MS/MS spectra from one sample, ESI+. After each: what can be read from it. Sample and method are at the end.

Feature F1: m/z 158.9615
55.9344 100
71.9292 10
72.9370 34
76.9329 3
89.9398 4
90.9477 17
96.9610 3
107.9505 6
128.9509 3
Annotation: Reads as inorganic or metal-containing ion. Observed at 1.2 min.

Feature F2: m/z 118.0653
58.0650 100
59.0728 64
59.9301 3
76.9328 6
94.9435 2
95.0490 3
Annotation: The ion is C8H8N+. Observed at 1.2 min.

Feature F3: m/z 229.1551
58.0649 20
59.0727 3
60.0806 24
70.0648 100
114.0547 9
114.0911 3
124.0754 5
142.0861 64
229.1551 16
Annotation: [M]+ of C11H21N2O3; best candidate, uncertain: Tmap, CC(C(=O)N1CCCC1C(=O)[O-])[N+](C)(C)C. Class: Carboxylic acids and derivatives. Observed at 1.2 min.
Peak formulas, by exact mass: 58.0649 C3H8N+ | 60.0806 C3H10N+ | 70.0648 C4H8N+ | 114.0547 C5H8NO2+ | 124.0754 C7H10NO+ | 142.0861 C7H12NO2+ loss of C4H9NO | 229.1551 C11H21N2O3+ precursor
Candidates for C11H20N2O3 [M]+, with the chance of each: Tmap, CC(C(=O)N1CCCC1C(=O)[O-])[N+](C)(C)C (70%) | other (30%)

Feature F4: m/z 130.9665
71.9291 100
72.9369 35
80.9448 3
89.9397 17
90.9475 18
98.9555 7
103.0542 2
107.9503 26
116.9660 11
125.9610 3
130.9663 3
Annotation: Reads as inorganic or metal-containing ion. Observed at 1.2 min.

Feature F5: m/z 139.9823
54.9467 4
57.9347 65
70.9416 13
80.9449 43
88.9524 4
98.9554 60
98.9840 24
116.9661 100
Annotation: Reads as inorganic or metal-containing ion. Observed at 1.2 min.

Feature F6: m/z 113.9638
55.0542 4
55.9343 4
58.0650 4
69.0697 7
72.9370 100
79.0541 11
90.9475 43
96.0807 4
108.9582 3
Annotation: Probably not a sample metabolite as such: iron adduct ion, FeC2H4NO+. Observed at 1.2 min.

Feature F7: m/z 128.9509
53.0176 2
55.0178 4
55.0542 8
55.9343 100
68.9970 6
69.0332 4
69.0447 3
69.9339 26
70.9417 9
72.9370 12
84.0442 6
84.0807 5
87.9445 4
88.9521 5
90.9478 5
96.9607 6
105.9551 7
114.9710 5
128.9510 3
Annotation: Reads as inorganic or metal-containing ion. Observed at 1.2 min.

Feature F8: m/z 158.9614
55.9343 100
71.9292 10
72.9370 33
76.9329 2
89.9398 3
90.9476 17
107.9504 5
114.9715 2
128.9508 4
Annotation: Reads as inorganic or metal-containing ion. Observed at 1.2 min.

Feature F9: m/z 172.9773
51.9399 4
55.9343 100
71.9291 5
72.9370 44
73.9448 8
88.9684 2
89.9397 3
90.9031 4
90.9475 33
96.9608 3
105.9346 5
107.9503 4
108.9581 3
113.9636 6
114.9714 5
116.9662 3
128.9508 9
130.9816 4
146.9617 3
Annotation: Reads as inorganic or metal-containing ion. Observed at 1.3 min.

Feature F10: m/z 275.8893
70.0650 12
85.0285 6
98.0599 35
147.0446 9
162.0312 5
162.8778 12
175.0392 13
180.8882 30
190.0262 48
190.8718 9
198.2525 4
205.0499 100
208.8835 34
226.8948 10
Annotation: Small ions: 70.0650 C4H8N+. Observed at 1.3 min.

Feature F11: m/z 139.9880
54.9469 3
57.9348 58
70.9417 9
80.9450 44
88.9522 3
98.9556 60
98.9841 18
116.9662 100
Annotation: Reads as inorganic or metal-containing ion. Observed at 1.3 min.

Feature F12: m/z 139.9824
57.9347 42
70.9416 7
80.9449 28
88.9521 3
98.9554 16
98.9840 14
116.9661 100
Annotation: Reads as inorganic or metal-containing ion. Observed at 1.3 min.

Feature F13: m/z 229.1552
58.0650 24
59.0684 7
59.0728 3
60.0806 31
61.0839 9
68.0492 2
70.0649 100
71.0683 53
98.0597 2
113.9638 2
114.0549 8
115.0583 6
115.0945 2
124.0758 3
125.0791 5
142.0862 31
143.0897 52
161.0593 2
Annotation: Likely Tmap, CC(C(=O)N1CCCC1C(=O)[O-])[N+](C)(C)C (C11H21N2O3, [M]+). Observed at 1.3 min.
Peak formulas, by exact mass: 58.0650 C3H8N+ | 60.0806 C3H10N+ protonated trimethylamine | 70.0649 C4H8N+ pyrrolinium (proline/pyrrolidine immonium) | 114.0549 C5H8NO2+ | 142.0862 C7H12NO2+ loss of C4H9NO
Candidates for C11H20N2O3 [M]+, with the chance of each: Tmap, CC(C(=O)N1CCCC1C(=O)[O-])[N+](C)(C)C (77%) | other (23%)

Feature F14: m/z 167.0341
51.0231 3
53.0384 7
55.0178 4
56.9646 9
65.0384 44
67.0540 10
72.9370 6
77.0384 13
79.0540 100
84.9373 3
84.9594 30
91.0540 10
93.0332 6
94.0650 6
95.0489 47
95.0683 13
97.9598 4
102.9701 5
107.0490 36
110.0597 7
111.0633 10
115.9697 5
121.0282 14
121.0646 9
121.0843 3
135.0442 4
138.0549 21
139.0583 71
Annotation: C8H7O4+; most likely C8H6O4 as [M+H]+. No structure assigned. Observed at 1.3 min.
Peak formulas, by exact mass: 53.0384 C4H5+ | 65.0384 C5H5+ | 67.0540 C5H7+ loss of C3O4 | 77.0384 C6H5+ loss of C2H2O4 | 79.0540 C6H7+ loss of C2O4 | 93.0332 C6H5O+ loss of C2H2O3 | 95.0489 C6H7O+ loss of C2O3 | 121.0282 C7H5O2+ loss of CH2O2

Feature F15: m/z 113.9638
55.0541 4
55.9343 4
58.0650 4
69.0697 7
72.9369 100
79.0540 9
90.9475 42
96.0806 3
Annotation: Probably not a sample metabolite as such: iron adduct ion, FeC2H4NO+. Observed at 1.3 min.

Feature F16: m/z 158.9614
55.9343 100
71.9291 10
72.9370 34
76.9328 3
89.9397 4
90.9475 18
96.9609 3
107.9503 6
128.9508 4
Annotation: Reads as inorganic or metal-containing ion. Observed at 1.3 min.

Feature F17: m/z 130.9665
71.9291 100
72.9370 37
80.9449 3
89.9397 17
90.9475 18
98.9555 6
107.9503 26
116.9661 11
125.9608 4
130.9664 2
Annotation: Reads as inorganic or metal-containing ion. Observed at 1.3 min.

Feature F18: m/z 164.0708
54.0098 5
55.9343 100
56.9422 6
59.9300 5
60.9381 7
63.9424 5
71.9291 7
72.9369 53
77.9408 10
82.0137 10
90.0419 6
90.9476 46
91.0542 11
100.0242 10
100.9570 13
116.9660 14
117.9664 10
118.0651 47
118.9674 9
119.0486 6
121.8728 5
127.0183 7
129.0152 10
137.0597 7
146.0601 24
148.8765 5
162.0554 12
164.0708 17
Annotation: The ion is C9H10NO2+. A better scan would help confirm this. Some main peaks are unassigned, so the spectrum may be mixed. Observed at 1.3 min.

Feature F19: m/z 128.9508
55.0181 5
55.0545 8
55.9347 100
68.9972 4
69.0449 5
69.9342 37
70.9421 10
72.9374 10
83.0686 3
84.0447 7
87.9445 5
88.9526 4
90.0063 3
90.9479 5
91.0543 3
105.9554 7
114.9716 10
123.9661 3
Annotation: Reads as inorganic or metal-containing ion. Observed at 1.3 min.

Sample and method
Organism or sample type: Piper
Mass spectrometer: Orbitrap ID-X
Preparation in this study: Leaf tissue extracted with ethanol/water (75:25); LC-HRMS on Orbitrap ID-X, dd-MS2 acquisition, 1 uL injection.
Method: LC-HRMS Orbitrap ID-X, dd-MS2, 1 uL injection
Extract: ethanol/water 75:25
Material: leaf
Study: Piper Plants LC-HRMS Screening
